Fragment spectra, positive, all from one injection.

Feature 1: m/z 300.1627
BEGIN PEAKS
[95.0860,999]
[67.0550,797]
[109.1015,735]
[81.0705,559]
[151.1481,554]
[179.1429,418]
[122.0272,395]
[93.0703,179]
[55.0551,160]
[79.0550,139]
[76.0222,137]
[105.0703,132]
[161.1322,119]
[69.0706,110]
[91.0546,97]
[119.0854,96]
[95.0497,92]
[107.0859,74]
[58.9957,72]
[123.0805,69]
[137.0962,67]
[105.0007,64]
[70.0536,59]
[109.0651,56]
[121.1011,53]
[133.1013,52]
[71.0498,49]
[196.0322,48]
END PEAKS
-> Likely formula C15H25NO3S ([M+H]+, ion C15H26NO3S+). CE 27.5.
Fragment ions: 55.0551 C4H7+; 58.9957 C2H3S+; 67.0550 C5H7+; 69.0706 C5H9+; 71.0498 C4H7O+; 76.0222 C2H6NS+; 79.0550 C6H7+; 81.0705 C6H9+; 91.0546 C7H7+; 93.0703 C7H9+; 95.0497 C6H7O+; 95.0860 C7H11+; 105.0007 C3H5O2S+; 105.0703 C8H9+; 107.0859 C8H11+; 109.0651 C7H9O+; 109.1015 C8H13+; 119.0854 C9H11+; 121.1011 C9H13+; 122.0272 C3H8NO2S+; 123.0805 C8H11O+; 133.1013 C10H13+; 137.0962 C9H13O+; 151.1481 C11H19+; 161.1322 C12H17+; 179.1429 C12H19O+

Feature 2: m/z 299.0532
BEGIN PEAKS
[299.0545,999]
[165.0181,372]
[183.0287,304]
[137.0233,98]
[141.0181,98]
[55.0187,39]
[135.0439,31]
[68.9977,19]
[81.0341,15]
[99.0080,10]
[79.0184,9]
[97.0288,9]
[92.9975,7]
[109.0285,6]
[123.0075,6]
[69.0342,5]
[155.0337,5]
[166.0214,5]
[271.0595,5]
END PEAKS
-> Tentative composition C16H11O6+. CE 27.5.
Fragment ions: 55.0187 C3H3O+; 68.9977 C3HO2+; 81.0341 C5H5O+; 135.0439 C8H7O2+; 137.0233 C7H5O3+; 141.0181 C6H5O4+; 165.0181 C8H5O4+; 183.0287 C8H7O5+; 299.0545 C16H11O6+ precursor

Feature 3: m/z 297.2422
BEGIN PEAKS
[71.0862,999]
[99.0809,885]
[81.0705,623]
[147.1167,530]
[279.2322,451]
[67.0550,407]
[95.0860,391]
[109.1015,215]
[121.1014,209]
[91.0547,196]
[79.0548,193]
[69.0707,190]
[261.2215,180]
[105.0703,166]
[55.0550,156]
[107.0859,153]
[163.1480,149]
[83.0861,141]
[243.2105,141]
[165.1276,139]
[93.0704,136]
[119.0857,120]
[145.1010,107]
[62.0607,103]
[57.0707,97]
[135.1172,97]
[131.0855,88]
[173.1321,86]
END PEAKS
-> A weak lead: FA 18:2;O, C18H32O3, [M+H]+. CE 27.5.
Fragment ions: 55.0550 C4H7+; 57.0707 C4H9+; 67.0550 C5H7+; 69.0707 C5H9+; 71.0862 C5H11+; 79.0548 C6H7+; 81.0705 C6H9+; 83.0861 C6H11+; 91.0547 C7H7+; 93.0704 C7H9+; 95.0860 C7H11+; 99.0809 C6H11O+; 105.0703 C8H9+; 107.0859 C8H11+; 109.1015 C8H13+; 119.0857 C9H11+; 121.1014 C9H13+; 131.0855 C10H11+; 135.1172 C10H15+; 145.1010 C11H13+; 147.1167 C11H15+; 163.1480 C12H19+; 165.1276 C11H17O+; 243.2105 C18H27+; 261.2215 C18H29O+; 279.2322 C18H31O2+

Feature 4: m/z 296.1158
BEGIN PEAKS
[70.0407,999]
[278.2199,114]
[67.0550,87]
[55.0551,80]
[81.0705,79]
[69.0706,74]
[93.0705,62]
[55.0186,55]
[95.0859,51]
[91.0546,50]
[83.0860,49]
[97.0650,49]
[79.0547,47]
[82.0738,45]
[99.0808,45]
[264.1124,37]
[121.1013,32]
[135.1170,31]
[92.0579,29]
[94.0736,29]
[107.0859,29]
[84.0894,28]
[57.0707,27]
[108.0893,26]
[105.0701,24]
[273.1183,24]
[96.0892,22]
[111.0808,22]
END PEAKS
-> Tentatively Triadimenol, CC(C)(C)C(O)C(Oc1ccc(Cl)cc1)n1cncn1 (C14H18ClN3O2, [M+H]+). Class: Phenol ethers. CE 27.5.
Fragment ions: 55.0186 C3H3O+; 55.0551 C4H7+; 67.0550 C5H7+; 69.0706 C5H9+; 79.0547 C6H7+; 81.0705 C6H9+; 83.0860 C6H11+; 91.0546 C7H7+; 93.0705 C7H9+; 95.0859 C7H11+; 97.0650 C6H9O+; 99.0808 C6H11O+
Structure candidates for C14H18ClN3O2 [M+H]+, most likely first: 0.58 Triadimenol, CC(C)(C)C(O)C(Oc1ccc(Cl)cc1)n1cncn1; 0.42 something else

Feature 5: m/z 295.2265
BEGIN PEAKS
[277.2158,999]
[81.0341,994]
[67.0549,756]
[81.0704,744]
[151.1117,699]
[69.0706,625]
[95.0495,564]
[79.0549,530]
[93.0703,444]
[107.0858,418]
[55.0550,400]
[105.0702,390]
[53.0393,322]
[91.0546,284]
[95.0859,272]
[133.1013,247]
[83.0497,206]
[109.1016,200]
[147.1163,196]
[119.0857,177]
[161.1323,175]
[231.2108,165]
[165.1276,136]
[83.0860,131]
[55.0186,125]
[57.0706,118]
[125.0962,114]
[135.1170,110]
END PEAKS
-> Ion formula C18H31O3+; adduct and structure open. CE 27.5.
Fragment ions: 53.0393 C4H5+; 55.0186 C3H3O+; 55.0550 C4H7+; 57.0706 C4H9+; 67.0549 C5H7+; 69.0706 C5H9+; 79.0549 C6H7+; 81.0341 C5H5O+; 81.0704 C6H9+; 83.0497 C5H7O+; 83.0860 C6H11+; 91.0546 C7H7+; 93.0703 C7H9+; 95.0495 C6H7O+; 95.0859 C7H11+; 105.0702 C8H9+; 107.0858 C8H11+; 109.1016 C8H13+; 119.0857 C9H11+; 125.0962 C8H13O+; 133.1013 C10H13+; 135.1170 C10H15+; 147.1163 C11H15+; 151.1117 C10H15O+; 161.1323 C12H17+; 165.1276 C11H17O+; 231.2108 C17H27+

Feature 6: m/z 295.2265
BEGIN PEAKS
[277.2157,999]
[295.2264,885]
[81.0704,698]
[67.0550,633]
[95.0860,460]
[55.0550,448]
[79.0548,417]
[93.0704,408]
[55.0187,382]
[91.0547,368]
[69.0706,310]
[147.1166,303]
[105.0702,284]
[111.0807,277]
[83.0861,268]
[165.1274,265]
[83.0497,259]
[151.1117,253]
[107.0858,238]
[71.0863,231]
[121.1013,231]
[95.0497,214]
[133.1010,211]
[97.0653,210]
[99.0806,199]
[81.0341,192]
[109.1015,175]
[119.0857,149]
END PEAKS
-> Ion formula C18H31O3+; adduct and structure open. CE 27.5.
Fragment ions: 55.0187 C3H3O+; 55.0550 C4H7+; 67.0550 C5H7+; 69.0706 C5H9+; 71.0863 C5H11+; 79.0548 C6H7+; 81.0341 C5H5O+; 81.0704 C6H9+; 83.0497 C5H7O+; 83.0861 C6H11+; 91.0547 C7H7+; 93.0704 C7H9+; 95.0497 C6H7O+; 95.0860 C7H11+; 97.0653 C6H9O+; 99.0806 C6H11O+; 105.0702 C8H9+; 107.0858 C8H11+; 109.1015 C8H13+; 111.0807 C7H11O+; 119.0857 C9H11+; 121.1013 C9H13+; 133.1010 C10H13+; 147.1166 C11H15+; 151.1117 C10H15O+; 165.1274 C11H17O+; 295.2264 C18H31O3+ precursor

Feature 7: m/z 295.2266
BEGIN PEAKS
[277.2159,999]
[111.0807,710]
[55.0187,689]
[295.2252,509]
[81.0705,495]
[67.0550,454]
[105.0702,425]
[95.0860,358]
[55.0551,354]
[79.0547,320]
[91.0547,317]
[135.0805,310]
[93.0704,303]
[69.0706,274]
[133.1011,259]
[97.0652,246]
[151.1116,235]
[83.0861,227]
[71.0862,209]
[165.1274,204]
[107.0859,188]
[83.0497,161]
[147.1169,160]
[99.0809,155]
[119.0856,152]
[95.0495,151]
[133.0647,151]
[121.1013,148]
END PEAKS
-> Losses from the precursor: H2O to 277.2159. Low-mass fragments fit 165.1274 C11H17O+, 151.1116 C10H15O+, 147.1169 C11H15+, 135.0805 C9H11O+, 133.1011 C10H13+, 121.1013 C9H13+, 119.0856 C9H11+, 111.0807 C7H11O+, 107.0859 C8H11+, 105.0702 C8H9+, 99.0809 C6H11O+, 97.0652 C6H9O+, 95.0860 C7H11+, 95.0495 C6H7O+, 93.0704 C7H9+, 91.0547 C7H7+, 83.0861 C6H11+, 83.0497 C5H7O+, 81.0705 C6H9+, 79.0547 C6H7+. Possible markers: 91.0547 (benzyl or tropylium). CE 27.5.

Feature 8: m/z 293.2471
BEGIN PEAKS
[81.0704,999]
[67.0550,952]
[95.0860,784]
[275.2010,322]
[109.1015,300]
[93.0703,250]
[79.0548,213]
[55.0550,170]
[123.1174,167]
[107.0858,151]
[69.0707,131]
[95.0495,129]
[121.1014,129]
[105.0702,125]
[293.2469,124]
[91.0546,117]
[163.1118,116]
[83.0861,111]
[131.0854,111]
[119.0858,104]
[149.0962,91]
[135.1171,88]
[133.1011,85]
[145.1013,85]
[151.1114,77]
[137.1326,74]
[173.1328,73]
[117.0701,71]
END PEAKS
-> A weak lead: FA 18:3 methyl ester, C19H32O2, [M+H]+. CE 27.5.
Fragment ions: 55.0550 C4H7+; 67.0550 C5H7+; 69.0707 C5H9+; 79.0548 C6H7+; 81.0704 C6H9+; 83.0861 C6H11+; 91.0546 C7H7+; 93.0703 C7H9+; 95.0495 C6H7O+; 95.0860 C7H11+; 105.0702 C8H9+; 107.0858 C8H11+; 109.1015 C8H13+; 117.0701 C9H9+; 119.0858 C9H11+; 121.1014 C9H13+; 123.1174 C9H15+; 131.0854 C10H11+; 133.1011 C10H13+; 135.1171 C10H15+; 137.1326 C10H17+; 145.1013 C11H13+; 149.0962 C10H13O+; 151.1114 C10H15O+; 163.1118 C11H15O+; 293.2469 C19H33O2+ precursor

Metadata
Organism listed for the study: Passiflora edulis
Mass spectrometer: Q Exactive
Study: Reference metabolome of Passiflora edulis, several tissues, redundant spectra removed
